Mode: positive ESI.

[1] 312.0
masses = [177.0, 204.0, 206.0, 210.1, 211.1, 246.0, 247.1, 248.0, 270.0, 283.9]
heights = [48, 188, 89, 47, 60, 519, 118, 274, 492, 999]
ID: Reads as inorganic or metal-containing ion. This scan alone may not settle the call. Confidence 0.78. RT 259 s. Energy setting: 35.

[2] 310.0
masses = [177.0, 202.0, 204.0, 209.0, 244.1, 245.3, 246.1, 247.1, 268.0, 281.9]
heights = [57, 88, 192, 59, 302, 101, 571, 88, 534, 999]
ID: Reads as inorganic or metal-containing ion. This scan alone may not settle the call. Confidence 0.78. RT 255 s. Energy setting: 35.

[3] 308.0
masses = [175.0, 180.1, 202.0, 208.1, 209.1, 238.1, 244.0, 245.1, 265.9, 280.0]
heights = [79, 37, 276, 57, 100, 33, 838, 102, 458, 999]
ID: Reads as inorganic or metal-containing ion. This scan alone may not settle the call. Confidence 0.78. RT 257 s. Energy setting: 35.

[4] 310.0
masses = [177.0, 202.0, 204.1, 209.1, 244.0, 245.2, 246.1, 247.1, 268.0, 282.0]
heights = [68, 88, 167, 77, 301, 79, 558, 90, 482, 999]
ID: Reads as inorganic or metal-containing ion. This scan alone may not settle the call. Confidence 0.78. RT 260 s. Energy setting: 35.

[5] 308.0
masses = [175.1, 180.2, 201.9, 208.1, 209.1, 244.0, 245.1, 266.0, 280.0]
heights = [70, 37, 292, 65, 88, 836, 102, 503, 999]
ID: Reads as inorganic or metal-containing ion. This scan alone may not settle the call. Confidence 0.78. RT 255 s. Energy setting: 35.

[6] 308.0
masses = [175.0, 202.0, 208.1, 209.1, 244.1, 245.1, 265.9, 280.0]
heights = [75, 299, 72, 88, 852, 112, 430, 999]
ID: Reads as inorganic or metal-containing ion. This scan alone may not settle the call. Confidence 0.78. RT 261 s. Energy setting: 35.

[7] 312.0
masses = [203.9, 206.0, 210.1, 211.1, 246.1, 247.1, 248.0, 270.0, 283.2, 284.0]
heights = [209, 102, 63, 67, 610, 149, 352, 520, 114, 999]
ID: Reads as inorganic or metal-containing ion. This scan alone may not settle the call. Confidence 0.78. RT 260 s. Energy setting: 35.

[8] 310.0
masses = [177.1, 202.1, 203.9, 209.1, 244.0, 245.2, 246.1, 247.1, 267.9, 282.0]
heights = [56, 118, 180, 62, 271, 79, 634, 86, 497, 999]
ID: Reads as inorganic or metal-containing ion. This scan alone may not settle the call. Confidence 0.78. RT 258 s. Energy setting: 35.

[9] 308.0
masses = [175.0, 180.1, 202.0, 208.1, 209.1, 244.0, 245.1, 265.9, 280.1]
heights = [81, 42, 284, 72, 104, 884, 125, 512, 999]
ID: Reads as inorganic or metal-containing ion. This scan alone may not settle the call. Confidence 0.78. RT 258 s. Energy setting: 35.

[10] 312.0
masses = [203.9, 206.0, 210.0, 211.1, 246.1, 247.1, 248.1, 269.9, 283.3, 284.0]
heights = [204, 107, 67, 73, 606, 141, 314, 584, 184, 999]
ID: Reads as inorganic or metal-containing ion. This scan alone may not settle the call. Confidence 0.78. RT 256 s. Energy setting: 35.

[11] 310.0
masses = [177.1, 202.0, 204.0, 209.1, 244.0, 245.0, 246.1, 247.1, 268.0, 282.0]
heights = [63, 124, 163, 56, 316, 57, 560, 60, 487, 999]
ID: Reads as inorganic or metal-containing ion. This scan alone may not settle the call. Confidence 0.78. RT 257 s. Energy setting: 35.

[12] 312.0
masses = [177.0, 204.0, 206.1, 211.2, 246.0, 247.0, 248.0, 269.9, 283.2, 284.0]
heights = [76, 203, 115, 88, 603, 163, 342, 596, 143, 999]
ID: Reads as inorganic or metal-containing ion. This scan alone may not settle the call. Confidence 0.78. RT 254 s. Energy setting: 35.

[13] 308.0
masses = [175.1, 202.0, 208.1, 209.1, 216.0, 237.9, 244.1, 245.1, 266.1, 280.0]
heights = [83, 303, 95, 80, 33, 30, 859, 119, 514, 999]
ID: Reads as inorganic or metal-containing ion. This scan alone may not settle the call. Confidence 0.78. RT 259 s. Energy setting: 35.

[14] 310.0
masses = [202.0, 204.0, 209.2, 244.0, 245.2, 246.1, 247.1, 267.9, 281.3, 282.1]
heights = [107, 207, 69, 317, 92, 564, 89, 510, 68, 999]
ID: Reads as inorganic or metal-containing ion. This scan alone may not settle the call. Confidence 0.78. RT 254 s. Energy setting: 35.

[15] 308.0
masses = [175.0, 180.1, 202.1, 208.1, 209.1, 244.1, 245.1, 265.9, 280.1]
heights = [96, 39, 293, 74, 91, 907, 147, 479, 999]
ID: Reads as inorganic or metal-containing ion. This scan alone may not settle the call. Confidence 0.78. RT 253 s. Energy setting: 35.

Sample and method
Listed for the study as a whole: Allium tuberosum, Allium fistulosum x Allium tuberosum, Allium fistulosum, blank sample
Acquired on: LTQ-FT (Thermo Fisher Scientific)
Run details: organism: Allium fistulosum x Allium tuberosum; tissue: leaf; cultivar: Nakamidori
Data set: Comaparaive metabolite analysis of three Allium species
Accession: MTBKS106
